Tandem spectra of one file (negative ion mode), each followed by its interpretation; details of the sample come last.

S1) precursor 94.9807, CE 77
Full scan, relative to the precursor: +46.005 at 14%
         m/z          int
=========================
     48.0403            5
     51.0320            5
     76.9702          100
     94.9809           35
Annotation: Ion formula CH3O3S-; adduct and structure open. A better scan would help confirm this. Elutes at 1108 s.
Ranked candidates for CH4O3S [M-H]-: Methanesulfonic acid, CS(=O)(=O)O (0.23) | C=S(=O)(O)O (0.04) | other (0.73)
Assigned peaks: 94.9809 CH3O3S- (precursor) | 76.9702 CHO2S-

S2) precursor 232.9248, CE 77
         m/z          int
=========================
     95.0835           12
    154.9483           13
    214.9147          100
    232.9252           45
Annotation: Reads as inorganic or metal-containing ion. A better scan would help confirm this. Elutes at 1108 s.

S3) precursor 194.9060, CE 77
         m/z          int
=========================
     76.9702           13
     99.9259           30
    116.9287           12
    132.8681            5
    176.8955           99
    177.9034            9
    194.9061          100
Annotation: Reads as inorganic or metal-containing ion. Elutes at 1109 s.

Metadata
Organism or sample type: Escherichia coli
Acquired on: Thermo Orbitrap Exploris 240
This injection: strain: clinical isolate; time: 0 h; material: bacterial cell pellet; dose: 4x MIC
Project: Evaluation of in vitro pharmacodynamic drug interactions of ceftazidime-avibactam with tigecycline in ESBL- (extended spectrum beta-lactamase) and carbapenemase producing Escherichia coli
